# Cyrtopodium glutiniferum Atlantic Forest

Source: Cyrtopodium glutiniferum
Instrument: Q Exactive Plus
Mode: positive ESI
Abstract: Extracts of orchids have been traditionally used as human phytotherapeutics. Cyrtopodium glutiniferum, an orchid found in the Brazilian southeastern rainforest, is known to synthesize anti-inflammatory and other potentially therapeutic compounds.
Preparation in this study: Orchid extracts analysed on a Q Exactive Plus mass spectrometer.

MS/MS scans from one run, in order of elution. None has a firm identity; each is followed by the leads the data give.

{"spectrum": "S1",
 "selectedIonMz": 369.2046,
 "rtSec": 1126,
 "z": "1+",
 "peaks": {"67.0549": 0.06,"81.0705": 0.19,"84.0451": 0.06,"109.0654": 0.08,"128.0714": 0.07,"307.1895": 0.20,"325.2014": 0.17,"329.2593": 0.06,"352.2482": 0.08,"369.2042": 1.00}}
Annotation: Best ion formula, uncertain: C21H30NaO4+. A better scan would help confirm this.

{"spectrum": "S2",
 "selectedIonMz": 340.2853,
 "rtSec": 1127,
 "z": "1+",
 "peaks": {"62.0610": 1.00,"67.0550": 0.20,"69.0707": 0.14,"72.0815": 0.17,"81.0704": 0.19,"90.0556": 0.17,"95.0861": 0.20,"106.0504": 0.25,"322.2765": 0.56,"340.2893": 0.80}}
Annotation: Mass differences fit H2O to 322.2765. Fragments with one fitting formula: 106.0504 C3H8NO3+, 95.0861 C7H11+, 90.0556 C3H8NO2+, 81.0704 C6H9+, 72.0815 C4H10N+, 69.0707 C5H9+, 67.0550 C5H7+. No confident formula. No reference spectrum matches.

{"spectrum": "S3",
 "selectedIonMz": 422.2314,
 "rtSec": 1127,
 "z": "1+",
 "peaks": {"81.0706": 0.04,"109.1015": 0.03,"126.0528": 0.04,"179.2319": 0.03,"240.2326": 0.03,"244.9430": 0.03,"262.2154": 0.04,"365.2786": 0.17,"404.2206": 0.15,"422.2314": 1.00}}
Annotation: Fragments with one fitting formula: 109.1015 C8H13+, 81.0706 C6H9+. No confident formula. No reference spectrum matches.

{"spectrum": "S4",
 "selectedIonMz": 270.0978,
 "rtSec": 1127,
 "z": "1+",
 "peaks": {"71.0610": 0.13,"81.0342": [0.15, "C5H5O+"],"85.0290": [0.07, "C4H5O2+"],"110.0606": [0.07, "C6H8NO+"],"126.0554": [0.48, "C6H8NO2+"],"135.0033": 0.37,"189.1027": 0.08,"252.0872": [0.20, "C12H14NO5+ (H2O lost)"],"253.1185": 0.16,"270.0976": [1.00, "C12H16NO6+ precursor"]}}
Annotation: C12H16NO6+; most likely C12H15NO6 as [M+H]+. No structure assigned. A better scan would help confirm this.

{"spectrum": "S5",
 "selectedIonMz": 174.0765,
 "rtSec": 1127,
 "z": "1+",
 "peaks": {"80.0503": [0.46, "C5H6N+ (C2H6O4 lost)"],"98.9849": 0.87,"108.0448": [0.51, "C6H6NO+ (CH6O3 lost)"],"110.0607": [0.39, "C6H8NO+ (CH2O2 + H2O lost)"],"119.0862": 0.39,"126.0554": [0.60, "C6H8NO2+ (CH4O2 lost)"],"128.0711": [0.57, "C6H10NO2+ (CH2O2 lost)"],"132.0813": 0.44,"133.1018": 0.41,"174.0779": [1.00, "C7H12NO4+ precursor"]}}
Annotation: Best ion formula, uncertain: C7H12NO4+.

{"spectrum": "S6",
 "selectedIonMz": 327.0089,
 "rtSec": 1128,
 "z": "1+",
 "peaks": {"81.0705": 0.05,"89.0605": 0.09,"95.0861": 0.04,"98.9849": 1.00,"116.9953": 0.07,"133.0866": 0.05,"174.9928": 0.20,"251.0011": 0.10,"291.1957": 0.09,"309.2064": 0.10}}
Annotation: Best ion formula, uncertain: C9H19Cl3O4P+.

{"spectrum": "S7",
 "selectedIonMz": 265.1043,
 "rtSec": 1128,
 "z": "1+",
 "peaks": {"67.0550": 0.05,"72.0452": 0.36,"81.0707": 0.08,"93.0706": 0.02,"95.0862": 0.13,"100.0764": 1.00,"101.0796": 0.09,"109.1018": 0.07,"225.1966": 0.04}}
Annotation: Fragments with one fitting formula: 109.1018 C8H13+, 100.0764 C5H10NO+, 95.0862 C7H11+, 81.0707 C6H9+, 72.0452 C3H6NO+. Candidate ion formulas, none certain: C10H21N2O2S2+ (score 0.46, explains 77%). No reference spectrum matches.

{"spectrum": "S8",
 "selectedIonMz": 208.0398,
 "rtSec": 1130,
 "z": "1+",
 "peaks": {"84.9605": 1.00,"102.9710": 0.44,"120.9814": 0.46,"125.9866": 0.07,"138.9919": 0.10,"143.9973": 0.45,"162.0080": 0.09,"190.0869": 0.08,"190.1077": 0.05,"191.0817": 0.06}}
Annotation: Likely calcium adduct ion: CaC7H10N3O2+.
